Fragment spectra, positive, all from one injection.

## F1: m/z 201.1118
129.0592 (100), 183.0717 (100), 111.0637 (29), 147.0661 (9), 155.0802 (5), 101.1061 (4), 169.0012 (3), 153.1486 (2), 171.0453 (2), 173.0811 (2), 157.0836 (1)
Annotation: Tentative composition C10H17O4+. This scan alone may not settle the call. Some main peaks are unassigned, so the spectrum may be mixed. It comes off at 459 s.

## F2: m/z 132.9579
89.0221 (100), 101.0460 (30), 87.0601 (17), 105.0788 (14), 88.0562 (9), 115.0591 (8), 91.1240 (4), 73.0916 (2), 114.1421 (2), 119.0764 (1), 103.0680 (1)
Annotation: Reads as inorganic or metal-containing ion. This scan alone may not settle the call. Estimated probability 0.61. It comes off at 464 s.

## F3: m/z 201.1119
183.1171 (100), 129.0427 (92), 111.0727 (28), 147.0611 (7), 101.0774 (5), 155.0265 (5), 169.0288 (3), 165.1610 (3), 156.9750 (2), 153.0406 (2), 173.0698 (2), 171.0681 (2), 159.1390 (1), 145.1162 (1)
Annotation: Tentative composition C10H17O4+. This scan alone may not settle the call. Some main peaks are unassigned, so the spectrum may be mixed. It comes off at 462 s.

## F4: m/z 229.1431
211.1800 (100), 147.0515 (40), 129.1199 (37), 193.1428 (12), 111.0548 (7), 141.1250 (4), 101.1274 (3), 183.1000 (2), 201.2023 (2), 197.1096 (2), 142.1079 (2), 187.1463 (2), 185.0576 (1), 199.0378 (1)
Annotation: Tentative composition C12H21O4+. This scan alone may not settle the call. Some main peaks are unassigned, so the spectrum may be mixed. It comes off at 465 s.

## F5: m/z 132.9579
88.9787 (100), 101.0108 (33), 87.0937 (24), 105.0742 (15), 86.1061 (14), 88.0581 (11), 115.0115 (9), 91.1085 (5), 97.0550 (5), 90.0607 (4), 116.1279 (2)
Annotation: Reads as inorganic or metal-containing ion. This scan alone may not settle the call. Estimated probability 0.65. It comes off at 462 s.

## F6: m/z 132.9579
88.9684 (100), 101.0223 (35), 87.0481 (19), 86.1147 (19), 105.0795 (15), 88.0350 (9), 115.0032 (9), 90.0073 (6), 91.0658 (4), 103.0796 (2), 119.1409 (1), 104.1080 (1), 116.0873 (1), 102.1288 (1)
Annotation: Reads as inorganic or metal-containing ion. This scan alone may not settle the call. Estimated probability 0.69. It comes off at 466 s.

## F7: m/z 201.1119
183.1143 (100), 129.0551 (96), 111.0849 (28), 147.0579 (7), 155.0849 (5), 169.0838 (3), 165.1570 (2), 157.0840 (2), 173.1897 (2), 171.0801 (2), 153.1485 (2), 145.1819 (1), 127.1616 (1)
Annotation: Tentative composition C10H17O4+. This scan alone may not settle the call. Some main peaks are unassigned, so the spectrum may be mixed. It comes off at 464 s.

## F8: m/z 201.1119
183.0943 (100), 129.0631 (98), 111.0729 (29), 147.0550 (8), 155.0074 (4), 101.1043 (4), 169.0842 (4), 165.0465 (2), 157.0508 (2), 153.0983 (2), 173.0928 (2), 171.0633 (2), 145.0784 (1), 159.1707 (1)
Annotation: Tentative composition C10H17O4+. This scan alone may not settle the call. Some main peaks are unassigned, so the spectrum may be mixed. It comes off at 463 s.

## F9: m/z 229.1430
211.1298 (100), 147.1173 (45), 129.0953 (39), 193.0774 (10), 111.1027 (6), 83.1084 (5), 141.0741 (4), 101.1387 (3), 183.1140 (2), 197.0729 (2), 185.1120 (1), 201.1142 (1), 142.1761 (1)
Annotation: Ion formula C12H21O4+; adduct and structure open. This scan alone may not settle the call. It comes off at 460 s.

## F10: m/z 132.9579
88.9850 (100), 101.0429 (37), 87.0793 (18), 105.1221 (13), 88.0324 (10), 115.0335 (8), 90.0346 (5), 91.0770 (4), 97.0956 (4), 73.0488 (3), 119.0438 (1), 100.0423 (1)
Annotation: Reads as inorganic or metal-containing ion. This scan alone may not settle the call. Estimated probability 0.64. It comes off at 465 s.

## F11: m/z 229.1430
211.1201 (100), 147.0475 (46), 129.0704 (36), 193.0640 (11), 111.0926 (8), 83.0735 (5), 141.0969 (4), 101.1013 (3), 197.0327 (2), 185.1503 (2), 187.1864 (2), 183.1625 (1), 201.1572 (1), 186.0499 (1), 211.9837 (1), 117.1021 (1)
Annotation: Tentative composition C12H21O4+. This scan alone may not settle the call. Some main peaks are unassigned, so the spectrum may be mixed. It comes off at 467 s.

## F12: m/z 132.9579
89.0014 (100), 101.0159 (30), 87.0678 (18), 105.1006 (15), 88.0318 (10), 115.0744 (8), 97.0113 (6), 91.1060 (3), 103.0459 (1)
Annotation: Reads as inorganic or metal-containing ion. This scan alone may not settle the call. Estimated probability 0.65. It comes off at 461 s.

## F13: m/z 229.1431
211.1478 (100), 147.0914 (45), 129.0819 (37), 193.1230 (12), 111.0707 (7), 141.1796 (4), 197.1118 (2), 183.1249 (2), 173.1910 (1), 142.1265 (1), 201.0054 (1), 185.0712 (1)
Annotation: Tentative composition C12H21O4+. This scan alone may not settle the call. Some main peaks are unassigned, so the spectrum may be mixed. It comes off at 463 s.

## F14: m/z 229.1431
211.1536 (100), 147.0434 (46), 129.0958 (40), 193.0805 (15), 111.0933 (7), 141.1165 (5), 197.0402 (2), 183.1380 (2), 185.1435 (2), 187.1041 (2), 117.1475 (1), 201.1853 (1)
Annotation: Tentative composition C12H21O4+. This scan alone may not settle the call. Some main peaks are unassigned, so the spectrum may be mixed. It comes off at 461 s.

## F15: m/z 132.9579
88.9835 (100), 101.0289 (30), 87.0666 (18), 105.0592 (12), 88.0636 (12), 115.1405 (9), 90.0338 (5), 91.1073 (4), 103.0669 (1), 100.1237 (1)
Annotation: Reads as inorganic or metal-containing ion. This scan alone may not settle the call. Estimated probability 0.62. It comes off at 463 s.

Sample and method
Species: Homo sapiens
Acquired on: LTQ Orbitrap Velos (Thermo Scientific)
Material: maternal plasma
Dataset: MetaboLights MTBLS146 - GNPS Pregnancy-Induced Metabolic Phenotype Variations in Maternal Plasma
